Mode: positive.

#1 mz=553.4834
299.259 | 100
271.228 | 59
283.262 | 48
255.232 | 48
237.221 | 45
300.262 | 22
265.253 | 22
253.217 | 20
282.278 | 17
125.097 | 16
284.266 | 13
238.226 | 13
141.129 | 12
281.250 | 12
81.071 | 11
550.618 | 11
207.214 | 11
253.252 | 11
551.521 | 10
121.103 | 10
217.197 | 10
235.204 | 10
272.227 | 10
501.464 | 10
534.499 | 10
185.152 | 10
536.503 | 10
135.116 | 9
Best ion formula, uncertain: C34H65O5+. Estimated probability 0.88. RT 9.2 min.
Annotated peaks: 81.071 = C6H9+; 125.097 = C8H13O+; 217.197 = C16H25+; 237.221 = C16H29O+; 253.217 = C16H29O2+; 255.232 = C16H31O2+; 265.253 = C18H33O+; 271.228 = C16H31O3+; 281.250 = C18H33O2+; 299.259 = C18H35O3+

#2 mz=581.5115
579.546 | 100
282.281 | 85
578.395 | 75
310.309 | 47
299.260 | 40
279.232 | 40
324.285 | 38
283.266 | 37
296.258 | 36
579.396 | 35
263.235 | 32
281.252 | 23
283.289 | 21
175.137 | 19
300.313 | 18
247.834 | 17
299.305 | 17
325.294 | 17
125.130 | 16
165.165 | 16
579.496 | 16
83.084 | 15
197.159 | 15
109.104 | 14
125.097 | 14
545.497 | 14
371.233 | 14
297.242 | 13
Low-mass fragments fit 165.165 C12H21+, 125.097 C8H13O+. No formula scored well. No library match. RT 9.3 min.

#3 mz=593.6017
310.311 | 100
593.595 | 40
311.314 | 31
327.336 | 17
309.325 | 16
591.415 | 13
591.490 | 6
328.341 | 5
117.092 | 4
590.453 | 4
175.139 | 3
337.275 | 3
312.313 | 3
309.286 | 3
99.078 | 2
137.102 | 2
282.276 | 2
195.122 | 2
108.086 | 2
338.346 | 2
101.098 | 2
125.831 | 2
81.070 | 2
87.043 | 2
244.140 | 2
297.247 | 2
Best ion formula, uncertain: C38H77N2O2+. The call may need more than this one scan. Estimated probability 0.56. RT 9.3 min.
Annotated peaks: 117.092 = C6H13O2+; 310.311 = C20H40NO+; 593.595 = C38H77N2O2+ (precursor)
Candidates for C38H76N2O2 [M+H]+, with the chance of each: CCCCCCCCCCCCCCCCCC(=O)NCCNC(=O)CCCCCCCCCCCCCCCCC (0.39); other (0.61)

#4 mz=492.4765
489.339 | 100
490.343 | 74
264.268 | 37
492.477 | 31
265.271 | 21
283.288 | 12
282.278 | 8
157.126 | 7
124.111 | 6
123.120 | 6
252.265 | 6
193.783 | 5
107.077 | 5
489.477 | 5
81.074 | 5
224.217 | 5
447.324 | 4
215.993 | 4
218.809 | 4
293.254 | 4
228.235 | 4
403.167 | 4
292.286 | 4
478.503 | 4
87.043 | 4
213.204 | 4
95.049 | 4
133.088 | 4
The ion is C32H62NO2+. A better scan would help confirm this. Some main peaks are unassigned, so the spectrum may be mixed. RT 9.4 min.

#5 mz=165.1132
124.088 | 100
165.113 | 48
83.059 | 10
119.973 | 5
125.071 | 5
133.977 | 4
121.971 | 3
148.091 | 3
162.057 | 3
Best ion formula, uncertain: C8H13N4+. Another ion of the same compound would help confirm this. Estimated probability 0.57. RT 9.5 min.
Annotated peaks: 124.088 = C6H10N3+; 165.113 = C8H13N4+ (precursor)

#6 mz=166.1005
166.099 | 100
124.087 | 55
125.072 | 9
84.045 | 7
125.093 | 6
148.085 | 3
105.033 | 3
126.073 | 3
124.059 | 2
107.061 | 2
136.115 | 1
Likely formula C8H11N3O ([M+H]+, ion C8H12N3O+). Estimated probability 0.80. RT 9.5 min.
Annotated peaks: 84.045 = C4H6NO+; 124.087 = C6H10N3+; 125.072 = C6H9N2O+; 166.099 = C8H12N3O+ (precursor)
Candidates for C8H11N3O [M+H]+, with the chance of each: CC(=O)Nc1ccc(C)c(N)n1 (in silico) (0.08); N-(2,4-diaminophenyl)acetamide, CC(=O)Nc1ccc(N)cc1N (0.08); CC(=O)Nc1nc(N)ccc1C (in silico) (0.04); CC(=O)Nc1cc(C)cc(N)n1 (in silico) (0.04); other (0.76)

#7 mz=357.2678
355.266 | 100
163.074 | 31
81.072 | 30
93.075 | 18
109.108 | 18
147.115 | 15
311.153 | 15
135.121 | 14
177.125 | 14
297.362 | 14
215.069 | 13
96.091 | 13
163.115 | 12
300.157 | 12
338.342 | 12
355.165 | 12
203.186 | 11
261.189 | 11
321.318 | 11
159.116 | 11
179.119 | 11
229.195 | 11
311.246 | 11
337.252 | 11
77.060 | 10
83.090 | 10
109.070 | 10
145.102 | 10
Low-mass fragments fit 145.102 C11H13+, 77.060 C3H9O2+. No formula scored well. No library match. RT 9.5 min.

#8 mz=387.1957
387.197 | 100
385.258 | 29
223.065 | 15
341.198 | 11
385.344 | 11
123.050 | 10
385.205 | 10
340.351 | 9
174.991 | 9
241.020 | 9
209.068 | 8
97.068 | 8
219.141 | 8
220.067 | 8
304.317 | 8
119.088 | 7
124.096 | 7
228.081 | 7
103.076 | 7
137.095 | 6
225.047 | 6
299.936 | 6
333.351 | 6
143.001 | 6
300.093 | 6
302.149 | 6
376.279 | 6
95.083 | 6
Low-mass fragments fit 103.076 C5H11O2+. No formula scored well. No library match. RT 9.5 min.

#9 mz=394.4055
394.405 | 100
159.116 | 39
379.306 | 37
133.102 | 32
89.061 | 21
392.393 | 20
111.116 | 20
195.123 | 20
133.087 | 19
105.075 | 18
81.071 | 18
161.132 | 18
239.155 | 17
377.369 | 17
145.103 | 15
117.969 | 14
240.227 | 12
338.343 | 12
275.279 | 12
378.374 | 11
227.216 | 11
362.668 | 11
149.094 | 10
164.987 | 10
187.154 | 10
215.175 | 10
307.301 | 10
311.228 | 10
Best ion formula, uncertain: C26H52NO+. Another ion of the same compound would help confirm this. RT 9.5 min.

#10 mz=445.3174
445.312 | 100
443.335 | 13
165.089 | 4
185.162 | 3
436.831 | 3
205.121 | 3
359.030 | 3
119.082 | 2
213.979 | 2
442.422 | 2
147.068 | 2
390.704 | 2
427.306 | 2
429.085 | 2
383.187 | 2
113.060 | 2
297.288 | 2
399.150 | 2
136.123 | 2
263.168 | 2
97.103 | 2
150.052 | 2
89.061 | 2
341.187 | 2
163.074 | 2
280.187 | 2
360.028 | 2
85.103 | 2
Low-mass fragments fit 119.082 C4H11N2O2+. No formula scored well. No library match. RT 9.5 min.

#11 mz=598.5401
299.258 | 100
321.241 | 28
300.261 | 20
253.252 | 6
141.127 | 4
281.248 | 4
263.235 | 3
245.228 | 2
Best ion formula, uncertain: C36H72NO5+. RT 9.6 min.
Annotated peaks: 299.258 = C18H35O3+

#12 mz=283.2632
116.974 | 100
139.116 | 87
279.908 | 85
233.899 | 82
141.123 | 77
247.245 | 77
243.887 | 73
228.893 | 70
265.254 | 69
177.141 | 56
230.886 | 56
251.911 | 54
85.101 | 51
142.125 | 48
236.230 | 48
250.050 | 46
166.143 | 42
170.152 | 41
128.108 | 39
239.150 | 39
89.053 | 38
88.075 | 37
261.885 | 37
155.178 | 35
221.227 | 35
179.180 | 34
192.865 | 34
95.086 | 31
Best ion formula, uncertain: C18H35O2+. Possibly formed in the source. Some main peaks are unassigned, so the spectrum may be mixed. RT 9.6 min.

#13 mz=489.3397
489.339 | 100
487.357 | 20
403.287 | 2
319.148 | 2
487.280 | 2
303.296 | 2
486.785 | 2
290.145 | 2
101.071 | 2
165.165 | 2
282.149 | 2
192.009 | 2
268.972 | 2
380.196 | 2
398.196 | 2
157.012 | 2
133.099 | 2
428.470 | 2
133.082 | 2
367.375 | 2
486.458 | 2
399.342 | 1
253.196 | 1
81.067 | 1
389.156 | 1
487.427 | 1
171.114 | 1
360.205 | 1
Low-mass fragments fit 165.165 C12H21+, 101.071 C4H9N2O+. No formula scored well. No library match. RT 9.6 min.

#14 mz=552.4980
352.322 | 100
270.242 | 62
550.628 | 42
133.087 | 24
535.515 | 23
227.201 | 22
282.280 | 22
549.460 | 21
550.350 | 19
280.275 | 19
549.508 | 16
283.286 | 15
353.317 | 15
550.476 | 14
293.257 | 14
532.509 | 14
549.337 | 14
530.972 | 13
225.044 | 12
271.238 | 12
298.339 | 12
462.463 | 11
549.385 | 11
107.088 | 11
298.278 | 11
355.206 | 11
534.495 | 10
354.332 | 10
Best ion formula, uncertain: C34H66NO4+. RT 9.7 min.

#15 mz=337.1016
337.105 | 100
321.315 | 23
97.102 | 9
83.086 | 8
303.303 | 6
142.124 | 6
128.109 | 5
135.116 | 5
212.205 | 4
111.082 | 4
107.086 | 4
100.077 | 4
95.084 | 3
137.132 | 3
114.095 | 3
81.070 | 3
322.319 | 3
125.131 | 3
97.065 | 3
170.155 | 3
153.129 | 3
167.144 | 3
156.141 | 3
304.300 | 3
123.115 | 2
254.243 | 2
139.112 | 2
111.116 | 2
Low-mass fragments fit 142.124 C8H16NO+, 111.082 C7H11O+, 107.086 C8H11+, 100.077 C5H10NO+, 97.102 C7H13+, 83.086 C6H11+, 81.070 C6H9+. No formula scored well. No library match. RT 9.8 min.

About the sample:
Acquired on: maXis
Run type: blank
Title: Danone fermentation study
